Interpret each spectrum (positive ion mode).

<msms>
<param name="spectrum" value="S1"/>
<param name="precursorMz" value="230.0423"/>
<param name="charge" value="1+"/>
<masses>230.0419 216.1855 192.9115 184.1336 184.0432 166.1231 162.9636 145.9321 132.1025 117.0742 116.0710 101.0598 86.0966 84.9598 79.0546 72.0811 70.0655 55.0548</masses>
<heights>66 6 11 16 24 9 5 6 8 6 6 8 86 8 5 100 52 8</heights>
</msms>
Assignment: Low-mass fragments fit 116.0710 C5H10NO2+, 72.0811 C4H10N+, 70.0655 C4H8N+, 55.0548 C4H7+. Commonly read as 70.0655 (proline immonium), though other structures fit. Ranked ion formulas (unconfirmed): C5H13NO7P+ (score 0.30, explains 55%). RT = 46 s

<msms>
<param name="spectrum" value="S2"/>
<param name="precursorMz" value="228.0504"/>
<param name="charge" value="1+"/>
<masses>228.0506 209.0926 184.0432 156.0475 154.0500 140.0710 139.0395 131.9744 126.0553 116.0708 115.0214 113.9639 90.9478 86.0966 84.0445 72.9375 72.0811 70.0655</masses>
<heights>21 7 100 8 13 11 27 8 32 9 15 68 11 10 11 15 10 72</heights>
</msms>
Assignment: Best ion formula, uncertain: C9H10NO6+. This scan alone may not settle the call. RT = 36 s

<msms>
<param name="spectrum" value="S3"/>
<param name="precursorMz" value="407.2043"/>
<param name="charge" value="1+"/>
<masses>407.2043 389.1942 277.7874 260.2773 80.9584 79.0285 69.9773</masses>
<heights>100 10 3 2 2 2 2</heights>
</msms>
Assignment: Best ion formula, uncertain: C20H32NaO7+. RT = 38 s

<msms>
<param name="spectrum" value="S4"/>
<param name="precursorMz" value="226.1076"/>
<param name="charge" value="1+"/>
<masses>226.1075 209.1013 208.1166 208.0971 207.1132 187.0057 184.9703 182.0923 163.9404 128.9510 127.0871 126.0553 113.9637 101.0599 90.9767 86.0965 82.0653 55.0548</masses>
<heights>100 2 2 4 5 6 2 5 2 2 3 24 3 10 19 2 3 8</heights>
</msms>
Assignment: Ion C11H16NO4+, likely [M+H]+ of C11H15NO4; structure open. (p = 0.74). RT = 47 s.
Assigned peaks: 55.0548: C4H7+; 82.0653: C5H8N+; 86.0965: C5H12N+; 101.0599: C5H9O2+; 126.0553: C6H8NO2+; 208.0971: C11H14NO3+ (loss of H2O); 226.1075: C11H16NO4+ precursor

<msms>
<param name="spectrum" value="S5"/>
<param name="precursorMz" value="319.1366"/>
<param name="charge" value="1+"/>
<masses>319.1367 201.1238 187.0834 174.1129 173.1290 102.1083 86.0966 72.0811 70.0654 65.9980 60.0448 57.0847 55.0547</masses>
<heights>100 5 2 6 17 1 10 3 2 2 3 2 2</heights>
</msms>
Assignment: Low-mass fragments fit 174.1129 C8H16NO3+, 173.1290 C8H17N2O2+, 86.0966 C5H12N+, 72.0811 C4H10N+, 70.0654 C4H8N+, 60.0448 C2H6NO+, 55.0547 C4H7+. Commonly read as 86.0966 (leucine or isoleucine immonium), though other structures fit. Ranked ion formulas (unconfirmed): C10H19N6O6+ (score 0.21, explains 89%). RT = 31 s

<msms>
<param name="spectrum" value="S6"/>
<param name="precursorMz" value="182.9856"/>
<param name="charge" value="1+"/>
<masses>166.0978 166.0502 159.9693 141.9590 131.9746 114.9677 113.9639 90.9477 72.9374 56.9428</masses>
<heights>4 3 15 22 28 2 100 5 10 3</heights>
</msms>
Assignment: Reads as inorganic or metal-containing ion. (p = 0.80). RT = 30 s

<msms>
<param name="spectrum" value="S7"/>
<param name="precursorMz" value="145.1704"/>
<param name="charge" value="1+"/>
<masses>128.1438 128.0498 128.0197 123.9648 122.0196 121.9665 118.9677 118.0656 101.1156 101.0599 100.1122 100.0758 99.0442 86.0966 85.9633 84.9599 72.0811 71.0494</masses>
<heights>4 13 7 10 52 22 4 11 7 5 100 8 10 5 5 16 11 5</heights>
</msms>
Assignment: Ion C8H21N2+, likely [M+H]+ of C8H20N2; structure open. Much of the strong signal is not assigned to this ion. RT = 44 s

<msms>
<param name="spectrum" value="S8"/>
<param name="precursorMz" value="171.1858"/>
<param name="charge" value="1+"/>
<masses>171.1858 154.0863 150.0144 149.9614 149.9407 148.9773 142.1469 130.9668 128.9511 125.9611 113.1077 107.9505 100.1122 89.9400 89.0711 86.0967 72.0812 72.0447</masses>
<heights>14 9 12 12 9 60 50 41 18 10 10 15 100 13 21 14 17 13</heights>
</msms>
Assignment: Ion C10H23N2+, likely [M+H]+ of C10H22N2; structure open. RT = 32 s

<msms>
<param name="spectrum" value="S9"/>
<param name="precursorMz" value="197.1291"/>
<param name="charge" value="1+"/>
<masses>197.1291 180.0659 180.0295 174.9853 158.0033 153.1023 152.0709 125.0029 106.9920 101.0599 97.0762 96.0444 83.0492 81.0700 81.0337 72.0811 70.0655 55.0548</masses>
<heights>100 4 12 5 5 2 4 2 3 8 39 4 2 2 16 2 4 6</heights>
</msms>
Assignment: Best ion formula, uncertain: C10H17N2O2+. (p = 0.59). RT = 30 s.
Assigned peaks: 55.0548: C4H7+; 70.0655: C4H8N+; 72.0811: C4H10N+; 81.0337: C5H5O+; 81.0700: C6H9+; 83.0492: C5H7O+; 96.0444: C5H6NO+; 97.0762: C5H9N2+; 101.0599: C5H9O2+ (loss of C5H8N2); 152.0709: C8H10NO2+ (loss of C2H7N); 153.1023: C8H13N2O+ (loss of C2H4O); 197.1291: C10H17N2O2+ precursor

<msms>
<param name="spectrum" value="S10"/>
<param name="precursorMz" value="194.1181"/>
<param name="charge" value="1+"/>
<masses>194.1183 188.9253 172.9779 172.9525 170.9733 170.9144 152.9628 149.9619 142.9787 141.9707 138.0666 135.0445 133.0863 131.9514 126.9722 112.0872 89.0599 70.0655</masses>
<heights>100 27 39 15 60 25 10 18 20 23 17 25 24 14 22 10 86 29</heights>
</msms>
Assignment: Ion formula C11H16NO2+; adduct and structure open. This scan alone may not settle the call. RT = 44 s

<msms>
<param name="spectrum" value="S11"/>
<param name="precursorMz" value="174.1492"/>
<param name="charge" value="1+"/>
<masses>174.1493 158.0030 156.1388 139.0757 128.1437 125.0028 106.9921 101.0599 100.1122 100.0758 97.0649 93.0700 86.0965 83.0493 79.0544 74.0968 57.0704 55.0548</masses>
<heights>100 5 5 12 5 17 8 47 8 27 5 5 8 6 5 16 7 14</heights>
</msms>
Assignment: Ion C9H20NO2+, likely [M+H]+ of C9H19NO2; structure open. (p = 0.84). RT = 31 s.
Assigned peaks: 55.0548: C4H7+; 57.0704: C4H9+; 74.0968: C4H12N+; 79.0544: C6H7+ (loss of C3H13NO2); 83.0493: C5H7O+ (loss of C4H13NO); 86.0965: C5H12N+ (loss of C4H8O2); 93.0700: C7H9+ (loss of C2H11NO2); 97.0649: C6H9O+ (loss of C3H11NO); 100.0758: C5H10NO+ (loss of C4H10O); 100.1122: C6H14N+ (loss of C3H6O2); 101.0599: C5H9O2+ (loss of C4H11N); 128.1437: C8H18N+ (loss of CH2O2); 156.1388: C9H18NO+ (loss of H2O); 174.1493: C9H20NO2+ precursor

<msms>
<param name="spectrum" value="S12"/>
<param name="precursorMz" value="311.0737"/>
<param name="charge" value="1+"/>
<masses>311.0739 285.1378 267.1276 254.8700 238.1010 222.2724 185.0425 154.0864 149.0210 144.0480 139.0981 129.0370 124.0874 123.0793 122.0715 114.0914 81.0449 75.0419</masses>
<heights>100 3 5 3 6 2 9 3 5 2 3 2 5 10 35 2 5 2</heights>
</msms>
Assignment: Best ion formula, uncertain: C12H16NaO8+. This scan alone may not settle the call. RT = 37 s

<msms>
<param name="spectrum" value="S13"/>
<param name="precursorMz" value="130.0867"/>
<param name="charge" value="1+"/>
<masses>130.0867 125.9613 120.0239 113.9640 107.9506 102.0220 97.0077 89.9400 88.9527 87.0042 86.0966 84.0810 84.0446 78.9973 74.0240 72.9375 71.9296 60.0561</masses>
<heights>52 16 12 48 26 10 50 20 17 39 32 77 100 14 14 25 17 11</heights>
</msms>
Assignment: Ion C6H12NO2+, likely [M+H]+ of C6H11NO2; structure open. RT = 30 s

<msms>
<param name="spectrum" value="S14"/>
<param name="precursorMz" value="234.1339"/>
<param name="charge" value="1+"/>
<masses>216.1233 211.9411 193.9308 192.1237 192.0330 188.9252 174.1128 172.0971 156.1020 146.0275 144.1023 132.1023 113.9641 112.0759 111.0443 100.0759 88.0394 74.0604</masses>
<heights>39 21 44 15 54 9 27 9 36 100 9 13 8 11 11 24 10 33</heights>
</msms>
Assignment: Best ion formula, uncertain: C10H20NO5+. RT = 38 s

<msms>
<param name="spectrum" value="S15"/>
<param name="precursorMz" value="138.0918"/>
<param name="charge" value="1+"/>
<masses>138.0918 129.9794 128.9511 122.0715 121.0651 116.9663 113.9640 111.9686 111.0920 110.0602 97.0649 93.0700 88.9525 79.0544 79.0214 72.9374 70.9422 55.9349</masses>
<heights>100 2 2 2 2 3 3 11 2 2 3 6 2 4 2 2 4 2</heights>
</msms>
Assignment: Best ion formula, uncertain: C8H12NO+. This scan alone may not settle the call. RT = 31 s

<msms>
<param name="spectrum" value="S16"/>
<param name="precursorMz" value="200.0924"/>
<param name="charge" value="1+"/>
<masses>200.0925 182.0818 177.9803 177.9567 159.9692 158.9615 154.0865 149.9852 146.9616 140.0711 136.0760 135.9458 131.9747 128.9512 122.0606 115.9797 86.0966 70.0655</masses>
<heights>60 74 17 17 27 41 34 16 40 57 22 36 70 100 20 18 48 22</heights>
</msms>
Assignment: Ion formula C9H14NO4+; adduct and structure open. This scan alone may not settle the call. RT = 32 s

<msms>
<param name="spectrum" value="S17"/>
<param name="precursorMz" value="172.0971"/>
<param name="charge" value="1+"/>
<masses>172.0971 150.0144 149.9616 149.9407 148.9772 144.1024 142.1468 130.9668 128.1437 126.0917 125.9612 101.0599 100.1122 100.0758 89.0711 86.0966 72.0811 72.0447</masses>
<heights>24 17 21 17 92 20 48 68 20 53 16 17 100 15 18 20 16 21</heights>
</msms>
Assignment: Ion formula C8H14NO3+; adduct and structure open. Much of the strong signal is not assigned to this ion. RT = 35 s

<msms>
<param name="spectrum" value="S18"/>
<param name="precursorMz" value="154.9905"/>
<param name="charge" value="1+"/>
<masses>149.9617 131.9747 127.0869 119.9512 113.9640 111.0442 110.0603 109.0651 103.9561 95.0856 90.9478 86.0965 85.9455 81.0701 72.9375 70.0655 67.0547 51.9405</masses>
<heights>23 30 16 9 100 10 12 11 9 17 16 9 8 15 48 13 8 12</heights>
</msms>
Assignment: Reads as inorganic or metal-containing ion. (p = 0.80). RT = 43 s

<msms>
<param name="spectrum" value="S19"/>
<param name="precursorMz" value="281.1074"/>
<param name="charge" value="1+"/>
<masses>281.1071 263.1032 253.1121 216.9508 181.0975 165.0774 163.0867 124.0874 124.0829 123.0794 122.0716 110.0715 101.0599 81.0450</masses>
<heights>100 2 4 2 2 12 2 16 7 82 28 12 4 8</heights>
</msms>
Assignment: [M+H]+ of C12H16N4O2S; best candidate, uncertain: Cc1ncc(Cn2c(C)c(CCO)sc2=O)c(N)n1. (p = 0.63). RT = 32 s.
Possible structures for C12H16N4O2S [M+H]+ (probability): Cc1ncc(Cn2c(C)c(CCO)sc2=O)c(N)n1, p=63%; not listed, p=37%
Assigned peaks: 81.0450: C4H5N2+; 101.0599: C5H9O2+; 110.0715: C5H8N3+; 122.0716: C6H8N3+; 123.0794: C6H9N3+•; 124.0874: C6H10N3+; 165.0774: C7H9N4O+; 253.1121: C11H17N4OS+ (loss of CO); 281.1071: C12H17N4O2S+ precursor

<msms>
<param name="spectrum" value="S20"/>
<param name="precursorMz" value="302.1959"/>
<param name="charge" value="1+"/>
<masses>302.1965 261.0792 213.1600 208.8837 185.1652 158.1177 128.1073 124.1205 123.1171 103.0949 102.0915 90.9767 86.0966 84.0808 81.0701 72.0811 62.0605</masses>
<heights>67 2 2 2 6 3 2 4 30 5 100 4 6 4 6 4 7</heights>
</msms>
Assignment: [M+H]+ of C15H27NO5; best candidate, uncertain: CC1(C)CC(OC(=O)CCC(=O)O)CC(C)(C)N1CCO. (p = 0.63). RT = 43 s.
Possible structures for C15H27NO5 [M+H]+ (probability): CC1(C)CC(OC(=O)CCC(=O)O)CC(C)(C)N1CCO, p=63%; CC1(C)CC(O)CC(C)(C)N1CCOC(=O)CCC(=O)O, p=5%; CCON1C(C)(C)CC(OC(=O)CCC(=O)O)CC1(C)C, p=4%; CC(O)N1C(C)(C)CC(OC(=O)CCC(=O)O)CC1(C)C, p=3%; not listed, p=25%
Assigned peaks: 62.0605: C2H8NO+; 81.0701: C6H9+; 86.0966: C5H12N+; 102.0915: C5H12NO+; 123.1171: C9H15+; 302.1965: C15H28NO5+ precursor

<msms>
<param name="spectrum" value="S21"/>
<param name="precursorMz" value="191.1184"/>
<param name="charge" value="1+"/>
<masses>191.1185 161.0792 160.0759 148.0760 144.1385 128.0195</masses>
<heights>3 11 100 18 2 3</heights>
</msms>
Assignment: [M+H]+ of C11H14N2O, probably N-Methylserotonin, CNCCc1c[nH]c2ccc(O)cc12. Likely class: Indoles and derivatives. (p = 0.78). RT = 29 s.
Possible structures for C11H14N2O [M+H]+ (probability): N-Methylserotonin, CNCCc1c[nH]c2ccc(O)cc12, p=78%; not listed, p=22%
Assigned peaks: 148.0760: C9H10NO+ (loss of C2H5N); 160.0759: C10H10NO+ (loss of CH5N); 191.1185: C11H15N2O+ precursor

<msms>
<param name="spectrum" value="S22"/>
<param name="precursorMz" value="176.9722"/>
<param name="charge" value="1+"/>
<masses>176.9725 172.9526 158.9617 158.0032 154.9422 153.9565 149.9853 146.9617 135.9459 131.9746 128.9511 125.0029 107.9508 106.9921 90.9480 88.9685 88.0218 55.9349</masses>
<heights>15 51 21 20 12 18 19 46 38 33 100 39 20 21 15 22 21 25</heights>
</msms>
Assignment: Reads as inorganic or metal-containing ion. (p = 0.80). RT = 42 s

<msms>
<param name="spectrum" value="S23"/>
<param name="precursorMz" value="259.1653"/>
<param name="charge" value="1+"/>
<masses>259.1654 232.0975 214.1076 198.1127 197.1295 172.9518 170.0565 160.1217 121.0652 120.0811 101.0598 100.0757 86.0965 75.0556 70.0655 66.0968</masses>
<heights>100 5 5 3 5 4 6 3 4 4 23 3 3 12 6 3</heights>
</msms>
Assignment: Ion C12H23N2O4+, likely [M+H]+ of C12H22N2O4; structure open. (p = 0.80). RT = 42 s.
Assigned peaks: 70.0655: C4H8N+; 75.0556: C2H7N2O+; 86.0965: C5H12N+; 100.0757: C5H10NO+; 101.0598: C5H9O2+; 120.0811: C8H10N+; 121.0652: C8H9O+; 197.1295: C10H17N2O2+ (loss of C2H6O2); 198.1127: C10H16NO3+ (loss of C2H7NO); 214.1076: C10H16NO4+ (loss of C2H7N); 259.1654: C12H23N2O4+ precursor

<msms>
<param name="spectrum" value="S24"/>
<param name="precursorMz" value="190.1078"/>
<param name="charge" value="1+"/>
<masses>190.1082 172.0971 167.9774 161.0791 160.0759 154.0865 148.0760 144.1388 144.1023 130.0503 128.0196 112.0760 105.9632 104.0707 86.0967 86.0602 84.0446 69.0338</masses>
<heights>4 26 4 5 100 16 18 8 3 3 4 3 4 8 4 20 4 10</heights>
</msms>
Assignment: Ion formula C8H16NO4+; adduct and structure open. Much of the strong signal is not assigned to this ion. RT = 31 s

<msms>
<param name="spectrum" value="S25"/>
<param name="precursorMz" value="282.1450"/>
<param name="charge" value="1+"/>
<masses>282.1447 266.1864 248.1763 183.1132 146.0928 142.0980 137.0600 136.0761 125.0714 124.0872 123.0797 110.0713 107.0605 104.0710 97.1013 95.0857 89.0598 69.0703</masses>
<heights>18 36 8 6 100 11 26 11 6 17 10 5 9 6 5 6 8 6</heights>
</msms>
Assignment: Best ion formula, uncertain: C13H20N3O4+. This ion alone may not settle the call. (p = 0.57). RT = 42 s.
Assigned peaks: 69.0703: C5H9+; 89.0598: C4H9O2+; 95.0857: C7H11+; 97.1013: C7H13+; 104.0710: C4H10NO2+; 107.0605: C6H7N2+; 110.0713: C5H8N3+; 123.0797: C6H9N3+•; 124.0872: C6H10N3+; 125.0714: C6H9N2O+; 136.0761: C8H10NO+; 137.0600: C8H9O2+; 142.0980: C6H12N3O+; 146.0928: C5H12N3O2+; 183.1132: C9H15N2O2+ (loss of C4H5NO2); 282.1447: C13H20N3O4+ precursor

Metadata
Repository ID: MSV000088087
